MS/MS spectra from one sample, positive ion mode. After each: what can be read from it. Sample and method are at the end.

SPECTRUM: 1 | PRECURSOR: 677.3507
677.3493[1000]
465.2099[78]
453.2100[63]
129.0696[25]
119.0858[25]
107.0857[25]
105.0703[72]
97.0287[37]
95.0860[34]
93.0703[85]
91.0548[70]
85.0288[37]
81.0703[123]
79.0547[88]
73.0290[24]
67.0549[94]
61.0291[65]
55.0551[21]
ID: Ion formula probably C34H54NaO12+. (p = 0.63). CE 27.5.
Assigned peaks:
  677.3493: precursor
  465.2099: C22H34NaO9+
  453.2100: C21H34NaO9+
  129.0696: C10H9+
  119.0858: C9H11+
  107.0857: C8H11+
  105.0703: C8H9+
  97.0287: C5H5O2+
  95.0860: C7H11+
  93.0703: C7H9+
  91.0548: C7H7+
  85.0288: C4H5O2+
  81.0703: C6H9+
  79.0547: C6H7+
  73.0290: C3H5O2+
  67.0549: C5H7+
  61.0291: C2H5O2+
  55.0551: C4H7+

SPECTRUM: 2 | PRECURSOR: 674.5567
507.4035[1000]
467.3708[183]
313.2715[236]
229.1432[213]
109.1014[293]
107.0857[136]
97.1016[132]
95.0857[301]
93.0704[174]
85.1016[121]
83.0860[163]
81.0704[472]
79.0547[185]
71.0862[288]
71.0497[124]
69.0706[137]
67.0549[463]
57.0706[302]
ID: Likely formula C38H72O8 ([M+NH4]+, ion C38H76NO8+). (p = 0.76). CE 27.5.
Assigned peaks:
  229.1432: C12H21O4+
  109.1014: C8H13+
  107.0857: C8H11+
  97.1016: C7H13+
  95.0857: C7H11+
  93.0704: C7H9+
  85.1016: C6H13+
  83.0860: C6H11+
  81.0704: C6H9+
  79.0547: C6H7+
  71.0862: C5H11+
  71.0497: C4H7O+
  69.0706: C5H9+
  67.0549: C5H7+
  57.0706: C4H9+

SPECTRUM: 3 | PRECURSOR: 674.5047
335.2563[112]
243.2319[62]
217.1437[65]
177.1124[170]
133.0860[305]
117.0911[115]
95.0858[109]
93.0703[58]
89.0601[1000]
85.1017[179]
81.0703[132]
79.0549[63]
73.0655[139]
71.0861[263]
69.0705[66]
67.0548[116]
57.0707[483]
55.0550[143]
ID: [M+NH4]+ of C33H68O12; a weak lead is CCCCCCCCCCCOCCOCCOCCOCCOCCOCCOCCOCCOCCOCCOCCO or something close to it. (p = 0.63). CE 27.5.
Structure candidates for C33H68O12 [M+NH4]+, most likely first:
  CCCCCCCCCCCOCCOCCOCCOCCOCCOCCOCCOCCOCCOCCOCCO: 0.63
  not listed: 0.37
Assigned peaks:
  243.2319: C15H31O2+
  217.1437: C11H21O4+
  177.1124: C8H17O4+
  133.0860: C6H13O3+
  117.0911: C6H13O2+
  95.0858: C7H11+
  93.0703: C7H9+
  89.0601: C4H9O2+
  85.1017: C6H13+
  81.0703: C6H9+
  79.0549: C6H7+
  73.0655: C4H9O+
  71.0861: C5H11+
  69.0705: C5H9+
  67.0548: C5H7+
  57.0707: C4H9+
  55.0550: C4H7+

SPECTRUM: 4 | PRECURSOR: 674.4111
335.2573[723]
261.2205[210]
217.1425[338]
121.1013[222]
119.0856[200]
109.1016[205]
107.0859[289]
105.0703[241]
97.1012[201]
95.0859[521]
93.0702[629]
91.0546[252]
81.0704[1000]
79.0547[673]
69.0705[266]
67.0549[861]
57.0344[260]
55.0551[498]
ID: Ion formula probably C34H60NO12+. (p = 0.84). CE 27.5.
Assigned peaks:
  335.2573: C21H35O3+
  121.1013: C9H13+
  119.0856: C9H11+
  109.1016: C8H13+
  107.0859: C8H11+
  105.0703: C8H9+
  97.1012: C7H13+
  95.0859: C7H11+
  93.0702: C7H9+
  91.0546: C7H7+
  81.0704: C6H9+
  79.0547: C6H7+
  69.0705: C5H9+
  67.0549: C5H7+
  57.0344: C3H5O+
  55.0551: C4H7+

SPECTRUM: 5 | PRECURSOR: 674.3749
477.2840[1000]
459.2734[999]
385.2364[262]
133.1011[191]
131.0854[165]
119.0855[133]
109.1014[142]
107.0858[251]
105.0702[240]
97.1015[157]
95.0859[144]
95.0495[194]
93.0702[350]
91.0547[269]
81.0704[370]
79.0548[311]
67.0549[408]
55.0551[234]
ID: Likely formula C33H52O13 ([M+NH4]+, ion C33H56NO13+). (p = 0.75). CE 27.5.
Assigned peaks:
  477.2840: C27H41O7+
  133.1011: C10H13+
  131.0854: C10H11+
  119.0855: C9H11+
  109.1014: C8H13+
  107.0858: C8H11+
  105.0702: C8H9+
  97.1015: C7H13+
  95.0859: C7H11+
  95.0495: C6H7O+
  93.0702: C7H9+
  91.0547: C7H7+
  81.0704: C6H9+
  79.0548: C6H7+
  67.0549: C5H7+
  55.0551: C4H7+

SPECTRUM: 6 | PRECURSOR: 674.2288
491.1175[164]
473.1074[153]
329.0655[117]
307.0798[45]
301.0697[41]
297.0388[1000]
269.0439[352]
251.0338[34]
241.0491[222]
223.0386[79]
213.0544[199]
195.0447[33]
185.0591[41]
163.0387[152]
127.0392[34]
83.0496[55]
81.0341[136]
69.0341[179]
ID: Ion formula probably C29H40NO17+. (p = 0.68). CE 27.5.
Assigned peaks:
  329.0655: C17H13O7+
  297.0388: C16H9O6+
  269.0439: C15H9O5+
  241.0491: C14H9O4+
  213.0544: C13H9O3+
  185.0591: C12H9O2+
  163.0387: C9H7O3+
  83.0496: C5H7O+
  81.0341: C5H5O+
  69.0341: C4H5O+

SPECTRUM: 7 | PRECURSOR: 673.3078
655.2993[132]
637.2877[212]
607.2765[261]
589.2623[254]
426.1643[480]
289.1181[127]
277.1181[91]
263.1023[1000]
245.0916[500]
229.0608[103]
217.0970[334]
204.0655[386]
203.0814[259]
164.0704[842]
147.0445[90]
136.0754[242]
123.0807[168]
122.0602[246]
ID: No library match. Formula candidates: C33H45N4O11+ (100% of fragment height). Neutral losses: H2O to 655.2993, 2 H2O to 637.2877. Small ions: 136.0754 C8H10NO+, 123.0807 C8H11O+, 122.0602 C7H8NO+. Often a marker: 136.0754 (tyrosine immonium); isomers are possible. CE 27.5.

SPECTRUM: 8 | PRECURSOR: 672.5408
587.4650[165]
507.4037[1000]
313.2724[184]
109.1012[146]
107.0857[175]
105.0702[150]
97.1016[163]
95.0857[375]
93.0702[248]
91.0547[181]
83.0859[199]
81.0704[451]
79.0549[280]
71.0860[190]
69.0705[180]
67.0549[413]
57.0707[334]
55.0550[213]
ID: Likely formula C38H70O8 ([M+NH4]+, ion C38H74NO8+). (p = 0.87). CE 27.5.
Assigned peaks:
  109.1012: C8H13+
  107.0857: C8H11+
  105.0702: C8H9+
  97.1016: C7H13+
  95.0857: C7H11+
  93.0702: C7H9+
  91.0547: C7H7+
  83.0859: C6H11+
  81.0704: C6H9+
  79.0549: C6H7+
  71.0860: C5H11+
  69.0705: C5H9+
  67.0549: C5H7+
  57.0707: C4H9+
  55.0550: C4H7+

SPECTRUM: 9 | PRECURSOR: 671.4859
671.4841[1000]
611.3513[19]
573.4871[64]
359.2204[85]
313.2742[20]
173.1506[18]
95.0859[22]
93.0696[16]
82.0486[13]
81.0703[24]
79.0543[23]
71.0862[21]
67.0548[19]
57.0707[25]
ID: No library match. Formula candidates: C39H68NaO7+ (67% of fragment height). Small ions: 95.0859 C7H11+, 93.0696 C7H9+, 81.0703 C6H9+, 79.0543 C6H7+, 67.0548 C5H7+. CE 27.5.

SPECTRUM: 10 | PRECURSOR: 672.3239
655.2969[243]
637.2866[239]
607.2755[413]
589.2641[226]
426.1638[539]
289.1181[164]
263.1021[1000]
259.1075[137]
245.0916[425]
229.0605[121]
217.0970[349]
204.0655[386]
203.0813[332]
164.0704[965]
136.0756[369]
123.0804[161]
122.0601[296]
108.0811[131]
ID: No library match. No confident formula. Neutral losses: NH3 to 655.2969, H2O + NH3 to 637.2866. Small ions: 136.0756 C8H10NO+, 123.0804 C8H11O+, 122.0601 C7H8NO+, 108.0811 C7H10N+. Often a marker: 136.0756 (tyrosine immonium); isomers are possible. CE 27.5.

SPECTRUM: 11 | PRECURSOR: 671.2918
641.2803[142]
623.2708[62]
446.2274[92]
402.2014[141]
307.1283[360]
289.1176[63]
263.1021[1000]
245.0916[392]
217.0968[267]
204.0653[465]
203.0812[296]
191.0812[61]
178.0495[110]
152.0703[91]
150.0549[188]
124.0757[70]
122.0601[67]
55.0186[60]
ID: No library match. No confident formula. Neutral losses: CH2O to 641.2803. Small ions: 152.0703 C8H10NO2+, 124.0757 C7H10NO+, 122.0601 C7H8NO+. CE 27.5.

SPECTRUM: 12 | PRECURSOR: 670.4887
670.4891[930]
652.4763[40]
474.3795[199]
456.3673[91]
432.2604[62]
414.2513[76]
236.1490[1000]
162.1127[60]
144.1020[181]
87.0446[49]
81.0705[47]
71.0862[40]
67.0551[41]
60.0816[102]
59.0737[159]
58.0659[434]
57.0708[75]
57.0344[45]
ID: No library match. No confident formula. Small ions: 162.1127 C7H16NO3+, 144.1020 C7H14NO2+. CE 27.5.

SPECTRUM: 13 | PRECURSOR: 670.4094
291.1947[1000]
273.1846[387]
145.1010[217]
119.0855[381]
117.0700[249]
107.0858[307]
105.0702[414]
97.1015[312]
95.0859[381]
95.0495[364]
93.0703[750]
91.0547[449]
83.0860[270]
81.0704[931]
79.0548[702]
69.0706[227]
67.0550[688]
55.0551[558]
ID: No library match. Formula candidates: C42H56NO6+ (84% of fragment height). Small ions: 145.1010 C11H13+, 119.0855 C9H11+, 117.0700 C9H9+, 107.0858 C8H11+, 105.0702 C8H9+, 97.1015 C7H13+, 95.0859 C7H11+, 95.0495 C6H7O+, 93.0703 C7H9+, 91.0547 C7H7+, 83.0860 C6H11+, 81.0704 C6H9+, 79.0548 C6H7+. Often a marker: 91.0547 (benzyl or tropylium); isomers are possible. CE 27.5.

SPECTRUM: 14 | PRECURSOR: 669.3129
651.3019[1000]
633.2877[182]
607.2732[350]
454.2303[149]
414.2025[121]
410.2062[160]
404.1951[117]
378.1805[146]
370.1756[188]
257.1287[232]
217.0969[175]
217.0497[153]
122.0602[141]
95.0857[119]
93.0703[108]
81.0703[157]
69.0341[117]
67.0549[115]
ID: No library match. No confident formula. Neutral losses: H2O to 651.3019. Small ions: 122.0602 C7H8NO+, 95.0857 C7H11+, 93.0703 C7H9+, 81.0703 C6H9+. CE 27.5.

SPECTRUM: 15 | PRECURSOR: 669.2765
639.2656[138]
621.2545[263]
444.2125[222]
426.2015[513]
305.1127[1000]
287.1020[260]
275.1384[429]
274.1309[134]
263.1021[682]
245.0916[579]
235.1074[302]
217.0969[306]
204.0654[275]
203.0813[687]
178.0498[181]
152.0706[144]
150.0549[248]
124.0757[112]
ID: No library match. No confident formula. Neutral losses: CH2O to 639.2656. Small ions: 152.0706 C8H10NO2+, 124.0757 C7H10NO+. CE 27.5.

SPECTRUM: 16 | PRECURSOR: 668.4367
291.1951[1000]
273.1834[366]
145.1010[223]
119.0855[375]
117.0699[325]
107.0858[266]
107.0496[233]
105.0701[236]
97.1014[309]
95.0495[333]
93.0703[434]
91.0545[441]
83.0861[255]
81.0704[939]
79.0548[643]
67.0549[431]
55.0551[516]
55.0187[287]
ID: Likely formula C36H58O10 ([M+NH4]+, ion C36H62NO10+). (p = 0.79). CE 27.5.
Assigned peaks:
  291.1951: C18H27O3+
  145.1010: C11H13+
  119.0855: C9H11+
  117.0699: C9H9+
  107.0858: C8H11+
  107.0496: C7H7O+
  105.0701: C8H9+
  97.1014: C7H13+
  95.0495: C6H7O+
  93.0703: C7H9+
  91.0545: C7H7+
  83.0861: C6H11+
  81.0704: C6H9+
  79.0548: C6H7+
  67.0549: C5H7+
  55.0551: C4H7+
  55.0187: C3H3O+

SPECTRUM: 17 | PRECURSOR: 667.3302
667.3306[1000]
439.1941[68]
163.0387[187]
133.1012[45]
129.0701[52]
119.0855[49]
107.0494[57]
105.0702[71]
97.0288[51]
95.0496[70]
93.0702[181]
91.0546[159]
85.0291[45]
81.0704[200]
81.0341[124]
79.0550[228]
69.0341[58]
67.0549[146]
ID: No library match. No confident formula. Small ions: 133.1012 C10H13+, 129.0701 C10H9+, 119.0855 C9H11+, 107.0494 C7H7O+, 105.0702 C8H9+, 97.0288 C5H5O2+, 95.0496 C6H7O+, 93.0702 C7H9+, 91.0546 C7H7+, 81.0704 C6H9+, 81.0341 C5H5O+. Often a marker: 91.0546 (benzyl or tropylium); isomers are possible. CE 27.5.

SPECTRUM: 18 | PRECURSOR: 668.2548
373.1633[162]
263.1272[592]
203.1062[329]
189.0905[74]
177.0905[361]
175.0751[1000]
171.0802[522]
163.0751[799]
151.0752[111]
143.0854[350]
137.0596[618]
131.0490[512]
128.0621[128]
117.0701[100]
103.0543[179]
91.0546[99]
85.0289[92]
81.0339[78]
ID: Ion formula probably C31H42NO15+. (p = 0.80). CE 27.5.
Assigned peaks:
  263.1272: C15H19O4+
  203.1062: C13H15O2+
  189.0905: C12H13O2+
  177.0905: C11H13O2+
  175.0751: C11H11O2+
  171.0802: C12H11O+
  163.0751: C10H11O2+
  151.0752: C9H11O2+
  143.0854: C11H11+
  137.0596: C8H9O2+
  131.0490: C9H7O+
  128.0621: C10H8+•
  117.0701: C9H9+
  103.0543: C8H7+
  91.0546: C7H7+
  85.0289: C4H5O2+
  81.0339: C5H5O+

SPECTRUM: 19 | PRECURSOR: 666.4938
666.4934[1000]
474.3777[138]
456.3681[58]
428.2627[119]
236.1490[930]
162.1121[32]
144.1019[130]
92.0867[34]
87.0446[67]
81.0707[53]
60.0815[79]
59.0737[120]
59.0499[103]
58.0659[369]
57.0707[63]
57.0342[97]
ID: Ion formula probably C38H68NO8+. CE 27.5.
Assigned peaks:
  666.4934: precursor
  474.3777: C26H52NO6+
  456.3681: C26H50NO5+
  236.1490: C10H22NO5+
  144.1019: C7H14NO2+
  87.0446: C4H7O2+
  81.0707: C6H9+
  60.0815: C3H10N+
  59.0499: C3H7O+
  58.0659: C3H8N+
  57.0707: C4H9+
  57.0342: C3H5O+

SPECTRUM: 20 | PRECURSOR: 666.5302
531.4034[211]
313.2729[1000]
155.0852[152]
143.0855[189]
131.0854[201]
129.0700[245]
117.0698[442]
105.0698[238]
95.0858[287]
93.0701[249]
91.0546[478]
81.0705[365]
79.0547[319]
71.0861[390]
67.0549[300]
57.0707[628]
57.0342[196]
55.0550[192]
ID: Ion formula probably C39H72NO7+. CE 27.5.
Assigned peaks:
  313.2729: C19H37O3+
  155.0852: C12H11+
  143.0855: C11H11+
  131.0854: C10H11+
  129.0700: C10H9+
  117.0698: C9H9+
  105.0698: C8H9+
  95.0858: C7H11+
  93.0701: C7H9+
  91.0546: C7H7+
  81.0705: C6H9+
  79.0547: C6H7+
  71.0861: C5H11+
  67.0549: C5H7+
  57.0707: C4H9+
  57.0342: C3H5O+
  55.0550: C4H7+

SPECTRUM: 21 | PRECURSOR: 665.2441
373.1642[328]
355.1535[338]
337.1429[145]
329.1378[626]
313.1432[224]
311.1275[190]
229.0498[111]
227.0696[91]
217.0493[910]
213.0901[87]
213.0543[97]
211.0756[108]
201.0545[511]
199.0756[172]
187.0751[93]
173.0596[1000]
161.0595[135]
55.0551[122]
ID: Likely formula C32H40O15 ([M+H]+, ion C32H41O15+). (p = 0.72). CE 27.5.
Assigned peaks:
  373.1642: C21H25O6+
  355.1535: C21H23O5+
  337.1429: C21H21O4+
  329.1378: C19H21O5+
  313.1432: C19H21O4+
  311.1275: C19H19O4+
  229.0498: C13H9O4+
  227.0696: C14H11O3+
  217.0493: C12H9O4+
  213.0543: C13H9O3+
  211.0756: C14H11O2+
  201.0545: C12H9O3+
  199.0756: C13H11O2+
  187.0751: C12H11O2+
  173.0596: C11H9O2+
  161.0595: C10H9O2+
  55.0551: C4H7+

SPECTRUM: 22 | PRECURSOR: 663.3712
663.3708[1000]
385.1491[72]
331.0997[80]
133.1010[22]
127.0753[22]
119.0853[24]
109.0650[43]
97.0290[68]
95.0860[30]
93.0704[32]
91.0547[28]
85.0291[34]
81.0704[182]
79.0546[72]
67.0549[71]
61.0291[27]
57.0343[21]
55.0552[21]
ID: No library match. Formula candidates: C34H56NaO11+ (70% of fragment height). Small ions: 133.1010 C10H13+, 127.0753 C7H11O2+, 119.0853 C9H11+, 109.0650 C7H9O+, 97.0290 C5H5O2+, 95.0860 C7H11+, 93.0704 C7H9+, 91.0547 C7H7+, 81.0704 C6H9+, 79.0546 C6H7+. Often a marker: 91.0547 (benzyl or tropylium); isomers are possible. CE 27.5.

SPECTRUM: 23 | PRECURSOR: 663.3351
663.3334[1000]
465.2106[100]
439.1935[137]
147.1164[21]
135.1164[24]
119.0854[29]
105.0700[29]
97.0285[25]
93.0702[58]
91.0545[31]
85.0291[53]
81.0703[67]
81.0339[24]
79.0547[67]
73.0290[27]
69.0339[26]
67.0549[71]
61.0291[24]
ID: Likely formula C33H52O12 ([M+Na]+, ion C33H52NaO12+). (p = 0.79). CE 27.5.
Assigned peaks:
  663.3334: precursor
  465.2106: C22H34NaO9+
  439.1935: C20H32NaO9+
  147.1164: C11H15+
  135.1164: C10H15+
  119.0854: C9H11+
  105.0700: C8H9+
  97.0285: C5H5O2+
  93.0702: C7H9+
  91.0545: C7H7+
  85.0291: C4H5O2+
  81.0703: C6H9+
  81.0339: C5H5O+
  79.0547: C6H7+
  73.0290: C3H5O2+
  69.0339: C4H5O+
  67.0549: C5H7+
  61.0291: C2H5O2+

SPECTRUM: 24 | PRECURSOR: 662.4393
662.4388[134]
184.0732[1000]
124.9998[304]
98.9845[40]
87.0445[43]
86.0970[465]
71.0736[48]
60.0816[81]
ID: Probably PS O-28:2, C34H64NO9P, as [M+H]+. (p = 0.71). CE 27.5.
Assigned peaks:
  662.4388: precursor
  184.0732: C5H15NO4P+
  124.9998: C2H6O4P+
  98.9845: H4O4P+
  87.0445: C4H7O2+
  86.0970: C5H12N+
  60.0816: C3H10N+

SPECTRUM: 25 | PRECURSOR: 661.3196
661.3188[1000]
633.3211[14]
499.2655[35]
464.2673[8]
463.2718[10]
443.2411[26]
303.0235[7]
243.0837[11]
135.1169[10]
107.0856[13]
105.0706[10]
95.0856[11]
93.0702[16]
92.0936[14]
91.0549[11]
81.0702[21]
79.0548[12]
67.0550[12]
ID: Ion formula probably C33H50NaO12+. (p = 0.63). CE 27.5.
Assigned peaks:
  661.3188: precursor
  499.2655: C27H40NaO7+
  443.2411: C24H36NaO6+
  243.0837: C9H16NaO6+
  135.1169: C10H15+
  107.0856: C8H11+
  105.0706: C8H9+
  95.0856: C7H11+
  93.0702: C7H9+
  91.0549: C7H7+
  81.0702: C6H9+
  79.0548: C6H7+
  67.0550: C5H7+

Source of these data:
Study organism: Alsophila spinulosa
Acquired on: Q Exactive
Study: Reference metabolome of Alsophila spinulosa, several tissues, redundant spectra removed
